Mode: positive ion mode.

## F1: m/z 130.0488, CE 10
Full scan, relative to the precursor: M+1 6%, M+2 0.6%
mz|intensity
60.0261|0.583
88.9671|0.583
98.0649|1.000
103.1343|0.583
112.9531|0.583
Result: Best ion formula, uncertain: C5H8NO3+. Much of the strong signal is not assigned to this ion. tR 1.5 min.

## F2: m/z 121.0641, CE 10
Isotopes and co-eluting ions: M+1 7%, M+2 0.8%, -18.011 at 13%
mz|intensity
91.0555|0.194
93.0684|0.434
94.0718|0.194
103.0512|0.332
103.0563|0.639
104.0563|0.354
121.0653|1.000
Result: The ion is C8H9O+. This scan alone may not settle the call. tR 1.5 min.

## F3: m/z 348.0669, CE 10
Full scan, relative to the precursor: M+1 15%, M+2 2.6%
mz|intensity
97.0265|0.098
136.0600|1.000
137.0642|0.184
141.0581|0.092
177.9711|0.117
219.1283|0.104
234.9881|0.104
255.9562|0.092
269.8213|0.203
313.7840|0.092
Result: C10H15N5O7P+; most likely C10H14N5O7P as [M+H]+. No structure assigned. Confidence 0.79. tR 1.2 min.
Fragment ions: 136.0600 C4H10NO4+
Structure candidates for C10H14N5O7P [M+H]+, most likely first: adenosine 5'-monophosphate, Nc1ncnc2c1ncn2C1OC(COP(=O)(O)O)C(O)C1O (29%); 2'-Adenylic acid, Nc1ncnc2c1ncn2C1OC(CO)C(O)C1OP(=O)(O)O (7%); Alpha-adenosine monophosphate, Nc1ncnc2ncn(C3OC(COP(=O)(O)O)C(O)C3O)c12 (4%); N=c1ncn(C2OC(COP(=O)(O)O)C(O)C2O)c2nc[nH]c12 (3%); other (57%)

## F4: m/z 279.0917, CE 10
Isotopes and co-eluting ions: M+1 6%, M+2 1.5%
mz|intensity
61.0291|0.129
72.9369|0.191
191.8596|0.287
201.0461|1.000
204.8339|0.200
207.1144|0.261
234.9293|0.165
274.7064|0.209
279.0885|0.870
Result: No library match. No confident formula. Mass differences fit C6H6 to 201.0461. tR 1.5 min.

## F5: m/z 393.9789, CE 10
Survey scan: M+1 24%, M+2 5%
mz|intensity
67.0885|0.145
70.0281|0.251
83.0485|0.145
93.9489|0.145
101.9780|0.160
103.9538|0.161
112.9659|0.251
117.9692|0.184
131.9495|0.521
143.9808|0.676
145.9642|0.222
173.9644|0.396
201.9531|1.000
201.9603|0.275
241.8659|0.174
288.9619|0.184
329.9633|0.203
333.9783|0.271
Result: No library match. No confident formula. Mass differences fit CH2O2 + H2O to 329.9633. tR 1.3 min.

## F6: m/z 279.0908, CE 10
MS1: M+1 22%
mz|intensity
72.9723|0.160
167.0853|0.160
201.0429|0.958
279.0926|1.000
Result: The ion is C18H16OP+. This scan alone may not settle the call. tR 1.5 min.

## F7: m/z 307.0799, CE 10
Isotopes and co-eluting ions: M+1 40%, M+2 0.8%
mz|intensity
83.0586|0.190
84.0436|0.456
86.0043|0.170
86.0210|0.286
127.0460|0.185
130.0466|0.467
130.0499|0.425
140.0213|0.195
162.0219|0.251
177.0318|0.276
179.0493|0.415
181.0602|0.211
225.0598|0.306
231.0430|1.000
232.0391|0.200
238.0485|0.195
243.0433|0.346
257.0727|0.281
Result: Reads as multiply charged ion. This ion alone may not settle the call. Confidence 0.90. tR 1.5 min.

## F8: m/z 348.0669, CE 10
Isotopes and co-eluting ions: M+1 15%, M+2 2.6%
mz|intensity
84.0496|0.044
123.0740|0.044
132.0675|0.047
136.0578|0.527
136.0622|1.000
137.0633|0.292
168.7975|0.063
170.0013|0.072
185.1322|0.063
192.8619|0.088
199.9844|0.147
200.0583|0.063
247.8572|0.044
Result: [M+H]+ of C10H14N5O7P; a weak lead is adenosine 5'-monophosphate, Nc1ncnc2c1ncn2C1OC(COP(=O)(O)O)C(O)C1O or something close to it. Class: Purine nucleotides. Confidence 0.61. tR 1.2 min.
Fragment ions: 199.9844 C5H3N3O4P+
Structure candidates for C10H14N5O7P [M+H]+, most likely first: adenosine 5'-monophosphate, Nc1ncnc2c1ncn2C1OC(COP(=O)(O)O)C(O)C1O (44%); 2'-Adenylic acid, Nc1ncnc2c1ncn2C1OC(CO)C(O)C1OP(=O)(O)O (4%); 3'-AMP, Nc1ncnc2c1ncn2C1OC(CO)C(OP(=O)(O)O)C1O (3%); other (49%)

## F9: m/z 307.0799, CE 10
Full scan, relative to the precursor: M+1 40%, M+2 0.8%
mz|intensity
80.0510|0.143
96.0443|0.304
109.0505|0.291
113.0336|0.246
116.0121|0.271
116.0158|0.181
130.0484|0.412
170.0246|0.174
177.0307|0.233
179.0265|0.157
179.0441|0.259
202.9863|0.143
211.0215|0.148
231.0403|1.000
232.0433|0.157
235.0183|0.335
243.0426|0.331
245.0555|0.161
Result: Reads as multiply charged ion. This ion alone may not settle the call. Confidence 0.90. tR 1.5 min.

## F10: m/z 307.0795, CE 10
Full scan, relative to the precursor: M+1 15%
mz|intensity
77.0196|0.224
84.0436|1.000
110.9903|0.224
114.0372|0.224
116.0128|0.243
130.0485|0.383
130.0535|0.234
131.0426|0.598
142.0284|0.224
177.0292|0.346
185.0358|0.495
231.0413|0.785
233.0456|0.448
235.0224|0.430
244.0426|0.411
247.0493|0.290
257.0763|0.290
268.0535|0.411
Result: Reads as multiply charged ion. This ion alone may not settle the call. Confidence 0.90. tR 1.5 min.

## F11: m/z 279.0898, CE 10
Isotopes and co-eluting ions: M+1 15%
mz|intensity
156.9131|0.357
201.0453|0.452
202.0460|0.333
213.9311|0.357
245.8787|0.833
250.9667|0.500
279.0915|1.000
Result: The ion is C18H16OP+. This scan alone may not settle the call. Much of the strong signal is not assigned to this ion. tR 1.4 min.

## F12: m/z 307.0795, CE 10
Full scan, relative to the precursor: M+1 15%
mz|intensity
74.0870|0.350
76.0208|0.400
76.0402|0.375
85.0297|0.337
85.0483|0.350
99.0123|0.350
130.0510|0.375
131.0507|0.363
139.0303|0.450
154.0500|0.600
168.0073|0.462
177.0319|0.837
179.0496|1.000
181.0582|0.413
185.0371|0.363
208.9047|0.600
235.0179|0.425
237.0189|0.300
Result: Reads as multiply charged ion. This ion alone may not settle the call. Confidence 0.90. tR 1.5 min.

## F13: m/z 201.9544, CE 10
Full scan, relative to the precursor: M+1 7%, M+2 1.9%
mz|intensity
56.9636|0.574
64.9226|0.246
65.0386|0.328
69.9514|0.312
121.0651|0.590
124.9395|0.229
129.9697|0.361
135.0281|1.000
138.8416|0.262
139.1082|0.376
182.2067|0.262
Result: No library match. No confident formula. tR 1.4 min.

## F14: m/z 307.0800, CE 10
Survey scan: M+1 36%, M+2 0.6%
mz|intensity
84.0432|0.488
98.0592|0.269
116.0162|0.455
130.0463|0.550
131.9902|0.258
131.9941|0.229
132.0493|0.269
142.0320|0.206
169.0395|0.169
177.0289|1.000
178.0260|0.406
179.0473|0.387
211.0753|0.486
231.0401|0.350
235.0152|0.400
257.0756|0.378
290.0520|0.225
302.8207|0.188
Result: Reads as multiply charged ion. This ion alone may not settle the call. Confidence 0.90. tR 1.5 min.

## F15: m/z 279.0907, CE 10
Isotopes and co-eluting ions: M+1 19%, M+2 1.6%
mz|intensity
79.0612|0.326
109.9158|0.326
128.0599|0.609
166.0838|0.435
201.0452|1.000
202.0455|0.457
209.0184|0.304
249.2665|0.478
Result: [M+H]+ of C18H15OP; best candidate, uncertain: Triphenylphosphine oxide, O=P(c1ccccc1)(c1ccccc1)c1ccccc1. Much of the strong signal is not assigned to this ion. tR 1.4 min.

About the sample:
Mass spectrometer: Waters SYNAPT G2-S
